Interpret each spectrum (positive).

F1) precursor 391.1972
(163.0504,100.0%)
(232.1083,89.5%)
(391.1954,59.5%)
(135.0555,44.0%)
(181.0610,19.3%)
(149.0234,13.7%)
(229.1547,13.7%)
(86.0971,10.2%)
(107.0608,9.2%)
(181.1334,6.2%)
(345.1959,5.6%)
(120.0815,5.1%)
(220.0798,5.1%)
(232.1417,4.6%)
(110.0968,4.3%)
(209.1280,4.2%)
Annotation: Formula candidates: C19H27N4O5+ (97% of fragment height). Small ions: 120.0815 C8H10N+, 107.0608 C6H7N2+, 86.0971 C5H12N+. Retention 3.9 min.

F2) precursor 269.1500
(166.1227,100.0%) "C10H16NO+ (C3H5NO3 lost)"
(228.1425,99.5%)
(86.0970,97.6%) "C5H12N+ (C8H9NO4 lost)"
(152.1071,82.8%) "C9H14NO+ (C4H7NO3 lost)"
(269.1495,73.9%) "C13H21N2O4+ precursor"
(156.0656,50.3%) "C7H10NO3+ (C6H11NO lost)"
(110.0604,33.3%) "C6H8NO+ (C7H13NO3 lost)"
(124.0395,27.3%) "C6H6NO2+ (C7H15NO2 lost)"
(98.0605,24.9%) "C5H8NO+ (C8H13NO3 lost)"
(128.0708,21.6%) "C6H10NO2+ (C7H11NO2 lost)"
(227.1391,20.7%) "C11H19N2O3+ (C2H2O lost)"
(87.1003,19.7%)
(207.1493,16.1%) "C12H19N2O+ (CH2O3 lost)"
(194.1178,15.0%) "C11H16NO2+ (C2H5NO2 lost)"
(209.1285,14.0%) "C11H17N2O2+ (C2H4O2 lost)"
(118.0865,12.9%) "C5H12NO2+ (C8H9NO2 lost)"
(96.0449,11.4%) "C5H6NO+ (C8H15NO3 lost)"
(152.0343,10.5%) "C7H6NO3+ (C6H15NO lost)"
(181.1336,8.8%) "C10H17N2O+ (C3H4O3 lost)"
(138.0551,8.8%) "C7H8NO2+ (C6H13NO2 lost)"
(180.1020,8.0%) "C10H14NO2+ (C3H7NO2 lost)"
(228.1752,7.7%)
Annotation: Ion formula probably C13H21N2O4+. This scan alone may not settle the call. (p = 0.72). Retention 3.9 min.

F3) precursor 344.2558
(86.0970,100.0%) "C5H12N+"
(185.1649,18.7%) "C10H21N2O+ (C7H13NO3 lost)"
(199.1806,14.1%) "C11H23N2O+ (C6H11NO3 lost)"
(213.1595,8.7%) "C11H21N2O2+ (C6H13NO2 lost)"
(213.1238,7.8%) "C10H17N2O3+ (C7H17NO lost)"
(231.1703,6.2%) "C11H23N2O3+ (C6H11NO lost)"
(185.1288,6.1%) "C9H17N2O2+ (C8H17NO2 lost)"
(227.1754,5.8%) "C12H23N2O2+ (C5H11NO2 lost)"
Annotation: [M+H]+ of C17H33N3O4; a weak lead is Val-Leu-Ile, CCC(C)C(NC(=O)C(CC(C)C)NC(=O)C(N)C(C)C)C(=O)O or something close to it. Likely class: Polypeptides. (p = 0.51). Retention 3.9 min.

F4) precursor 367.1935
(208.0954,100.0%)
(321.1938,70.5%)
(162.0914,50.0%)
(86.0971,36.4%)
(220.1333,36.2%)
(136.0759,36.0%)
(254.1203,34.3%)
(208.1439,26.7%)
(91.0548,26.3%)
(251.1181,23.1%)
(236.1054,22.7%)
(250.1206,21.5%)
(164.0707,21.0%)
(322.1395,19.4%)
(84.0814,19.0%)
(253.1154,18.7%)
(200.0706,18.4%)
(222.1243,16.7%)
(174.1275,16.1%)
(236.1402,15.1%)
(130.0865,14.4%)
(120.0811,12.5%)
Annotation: Small ions: 174.1275 C12H16N+, 136.0759 C8H10NO+, 130.0865 C6H12NO2+, 120.0811 C8H10N+, 91.0548 C7H7+, 86.0971 C5H12N+, 84.0814 C5H10N+. Commonly read as 136.0759 (tyrosine immonium), 91.0548 (benzyl or tropylium), 86.0971 (leucine or isoleucine immonium), though other structures fit. Retention 3.9 min.

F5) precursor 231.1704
(86.0970,100.0%) "C5H12N+ (C6H11NO3 lost)"
(86.0607,13.6%) "C4H8NO+ (C7H15NO2 lost)"
(231.1705,11.4%) "C11H23N2O3+ precursor"
(132.1022,8.4%) "C6H14NO2+ (C5H9NO lost)"
(199.1078,7.1%)
(185.1649,5.4%) "C10H21N2O+ (CH2O2 lost)"
(110.0604,5.2%) "C6H8NO+ (C5H15NO2 lost)"
(82.0658,4.2%) "C5H8N+ (C6H15NO3 lost)"
(130.0500,4.0%) "C5H8NO3+ (C6H15N lost)"
Annotation: [M+H]+ of C11H22N2O3; a weak lead is H-Ile-Val-OH, CCC(C)C(N)C(=O)NC(C(=O)O)C(C)C or something close to it. Likely class: Carboxylic acids and derivatives. (p = 0.54). Retention 4.0 min.
Chance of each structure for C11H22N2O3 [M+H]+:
- H-Ile-Val-OH, CCC(C)C(N)C(=O)NC(C(=O)O)C(C)C 0.25
- Leucylvaline, CC(C)CC(N)C(=O)NC(C(=O)O)C(C)C 0.06
- something else 0.69

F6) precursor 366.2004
(366.2004,100.0%) "C16H29N3NaO5+ precursor"
(253.1159,75.7%) "C10H18N2NaO4+ (C6H11NO lost)"
(140.0319,17.0%) "C4H7NNaO3+"
(267.1316,11.4%) "C11H20N2NaO4+ (C5H9NO lost)"
(207.1111,7.1%) "C9H16N2NaO2+ (C7H13NO3 lost)"
(86.0970,5.4%) "C5H12N+"
(235.1061,4.3%) "C10H16N2NaO3+ (C6H13NO2 lost)"
Annotation: Likely formula C16H29N3O5 ([M+Na]+, ion C16H29N3NaO5+). (p = 0.73). Retention 4.0 min.

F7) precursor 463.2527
(463.2534,100.0%) "C21H36N4NaO6+ precursor"
(350.1691,64.1%) "C15H25N3NaO5+ (C6H11NO lost)"
(237.0847,48.1%) "C9H14N2NaO4+"
(244.0958,18.9%)
(379.1611,16.2%) "C15H24N4NaO6+ (C6H12 lost)"
(86.0970,14.1%) "C5H12N+"
(304.1640,12.1%) "C14H23N3NaO3+ (C7H13NO3 lost)"
(120.0809,8.8%) "C8H10N+"
(110.0718,7.7%) "C5H8N3+"
(305.0953,7.3%)
(378.1549,7.1%)
(243.0880,5.8%) "C12H11N4O2+"
(166.1234,5.4%) "C10H16NO+"
(84.0813,4.9%) "C5H10N+"
(137.0238,4.8%) "C7H5O3+"
(116.0711,4.3%) "C5H10NO2+"
(207.1135,3.7%) "C11H15N2O2+"
(445.2141,3.5%)
(167.1268,3.4%) "C6H16N4Na+"
(323.1064,3.1%)
(243.1137,2.8%)
(199.1447,2.8%) "C10H19N2O2+"
Annotation: Likely formula C21H36N4O6 ([M+Na]+, ion C21H36N4NaO6+). (p = 0.80). Retention 4.0 min.

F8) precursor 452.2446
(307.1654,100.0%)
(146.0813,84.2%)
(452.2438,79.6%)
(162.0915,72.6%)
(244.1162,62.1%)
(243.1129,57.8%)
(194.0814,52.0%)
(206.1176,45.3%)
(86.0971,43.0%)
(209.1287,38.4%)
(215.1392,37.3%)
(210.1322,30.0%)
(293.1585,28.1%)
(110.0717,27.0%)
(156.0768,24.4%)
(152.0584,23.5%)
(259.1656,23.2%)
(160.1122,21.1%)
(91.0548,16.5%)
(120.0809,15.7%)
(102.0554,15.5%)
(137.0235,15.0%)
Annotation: Formula candidates: C19H38N3O7S+ (100% of fragment height). Small ions: 160.1122 C11H14N+, 156.0768 C6H10N3O2+, 146.0813 C6H12NO3+, 120.0809 C8H10N+, 102.0554 C4H8NO2+, 91.0548 C7H7+, 86.0971 C5H12N+. Commonly read as 120.0809 (phenylalanine immonium), 91.0548 (benzyl or tropylium), 86.0971 (leucine or isoleucine immonium), though other structures fit. Retention 4.0 min.

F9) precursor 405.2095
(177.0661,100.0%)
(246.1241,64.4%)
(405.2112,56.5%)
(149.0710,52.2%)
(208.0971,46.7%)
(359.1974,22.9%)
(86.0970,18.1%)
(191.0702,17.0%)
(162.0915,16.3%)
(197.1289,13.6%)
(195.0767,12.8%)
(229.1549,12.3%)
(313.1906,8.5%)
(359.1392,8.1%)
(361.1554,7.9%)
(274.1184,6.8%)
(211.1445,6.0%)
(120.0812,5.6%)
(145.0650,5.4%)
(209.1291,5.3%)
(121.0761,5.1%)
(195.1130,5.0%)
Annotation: Small ions: 121.0761 C7H9N2+, 120.0812 C8H10N+, 86.0970 C5H12N+. Commonly read as 86.0970 (leucine or isoleucine immonium), though other structures fit. Retention 4.0 min.

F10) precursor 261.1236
(120.0810,100.0%) "C8H10N+ (C6H7NO3 lost)"
(215.1180,80.8%) "C13H15N2O+ (CH2O2 lost)"
(261.1235,58.3%) "C14H17N2O3+ precursor"
(187.1230,50.0%) "C12H15N2+ (C2H2O3 lost)"
(243.1128,42.8%) "C14H15N2O2+ (H2O lost)"
(86.0606,9.5%) "C4H8NO+ (C10H9NO2 lost)"
(160.1121,9.5%) "C11H14N+ (C3H3NO3 lost)"
(114.0553,8.6%) "C5H8NO2+ (C9H9NO lost)"
(188.1070,7.6%) "C12H14NO+ (C2H3NO2 lost)"
(170.0963,6.4%) "C12H12N+ (C2H5NO3 lost)"
(233.1284,4.8%) "C13H17N2O2+ (CO lost)"
(86.0970,4.8%) "C5H12N+ (C9H5NO3 lost)"
(136.0757,4.4%) "C8H10NO+ (C6H7NO2 lost)"
Annotation: Likely cyclo(-L-Phe-D-6-Hyp), O=C1C(Cc2ccccc2)N=C(O)C2(O)CCCN12 or a close isomer (C14H16N2O3, [M+H]+). Likely class: Carboxylic acids and derivatives. (p = 0.73). Retention 4.0 min.
Chance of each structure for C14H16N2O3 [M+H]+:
- cyclo(Phe-4-Hyp), O=C1C(Cc2ccccc2)N=C(O)C2CC(O)CN12 0.30
- cyclo(-L-Phe-D-6-Hyp), O=C1C(Cc2ccccc2)N=C(O)C2(O)CCCN12 0.22
- O=C1NC(Cc2ccccc2)C(=O)N2CCC(O)C12 0.08
- 3S-hydroxylcyclo(S-Pro-S-Phe), O=C1NC(Cc2ccccc2)C(=O)N2C(O)CCC12 0.06
- something else 0.34

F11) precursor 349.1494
(331.1391,100.0%) "C16H19N4O4+ (H2O lost)"
(200.0456,72.8%) "C10H6N3O2+ (C6H15NO3 lost)"
(285.1348,67.4%) "C15H17N4O2+ (CH2O2 + H2O lost)"
(303.1452,56.4%) "C15H19N4O3+ (CH2O2 lost)"
(349.1494,45.0%) "C16H21N4O5+ precursor"
(142.0864,28.6%) "C7H12NO2+"
(218.0563,27.6%) "C10H8N3O3+ (C6H13NO2 lost)"
(190.0612,26.2%) "C9H8N3O2+ (C7H13NO3 lost)"
(236.0668,23.8%) "C10H10N3O4+ (C6H11NO lost)"
(208.0718,23.2%) "C9H10N3O3+ (C7H11NO2 lost)"
(219.1163,21.5%)
(331.1696,8.3%)
(86.0970,5.0%) "C5H12N+"
(149.0743,4.9%)
Annotation: Ion formula probably C16H21N4O5+. (p = 0.51). Retention 4.1 min.

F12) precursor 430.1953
(271.1078,100.0%) "C15H15N2O3+ (C7H13NO3 lost)"
(243.1129,70.5%) "C14H15N2O2+ (C8H13NO4 lost)"
(221.1286,34.2%) "C12H17N2O2+"
(193.1337,33.0%) "C11H17N2O+"
(137.0710,27.2%) "C7H9N2O+"
(299.1032,16.8%) "C16H15N2O4+ (C6H13NO2 lost)"
(107.0496,9.8%) "C7H7O+"
(86.0970,9.4%) "C5H12N+"
(120.0812,8.4%) "C8H10N+"
(384.1911,8.1%) "C21H26N3O4+ (CH2O2 lost)"
(132.0658,7.7%) "C5H10NO3+"
(249.1234,6.5%) "C13H17N2O3+ (C9H11NO3 lost)"
(136.0758,6.2%) "C8H10NO+"
(271.2019,4.0%)
Annotation: Likely formula C22H27N3O6 ([M+H]+, ion C22H28N3O6+). (p = 0.75). Retention 4.1 min.

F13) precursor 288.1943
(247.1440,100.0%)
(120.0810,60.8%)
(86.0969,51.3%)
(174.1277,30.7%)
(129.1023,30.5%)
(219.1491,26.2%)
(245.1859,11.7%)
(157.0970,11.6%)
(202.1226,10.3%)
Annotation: Small ions: 174.1277 C12H16N+, 120.0810 C8H10N+, 86.0969 C5H12N+. Commonly read as 120.0810 (phenylalanine immonium), 86.0969 (leucine or isoleucine immonium), though other structures fit. Retention 4.1 min.

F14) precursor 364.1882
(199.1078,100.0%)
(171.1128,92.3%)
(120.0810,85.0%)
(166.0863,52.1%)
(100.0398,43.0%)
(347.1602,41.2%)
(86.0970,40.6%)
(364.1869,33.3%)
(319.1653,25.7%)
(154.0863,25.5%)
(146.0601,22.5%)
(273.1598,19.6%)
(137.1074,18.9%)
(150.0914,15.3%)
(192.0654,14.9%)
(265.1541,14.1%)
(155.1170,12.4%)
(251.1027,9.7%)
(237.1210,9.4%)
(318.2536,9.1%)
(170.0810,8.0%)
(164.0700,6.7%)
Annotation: Formula candidates: C18H26N3O5+ (91% of fragment height). Small ions: 150.0914 C9H12NO+, 137.1074 C8H13N2+, 120.0810 C8H10N+, 100.0398 C4H6NO2+, 86.0970 C5H12N+. Commonly read as 120.0810 (phenylalanine immonium), 86.0970 (leucine or isoleucine immonium), though other structures fit. Retention 4.1 min.

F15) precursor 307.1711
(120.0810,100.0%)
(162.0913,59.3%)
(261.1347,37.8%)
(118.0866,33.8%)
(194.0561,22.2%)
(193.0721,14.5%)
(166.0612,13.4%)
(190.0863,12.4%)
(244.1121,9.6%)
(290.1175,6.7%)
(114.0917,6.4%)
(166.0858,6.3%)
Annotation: Unknown. Retention 4.1 min.

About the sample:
Source: Alteromonas
Mass spectrometer: Q Exactive
Extract: PPL SPE, acidified to pH 2
Medium: iron-free medium
Method: native ESI with post-column iron addition
Genotype: wild type
Title: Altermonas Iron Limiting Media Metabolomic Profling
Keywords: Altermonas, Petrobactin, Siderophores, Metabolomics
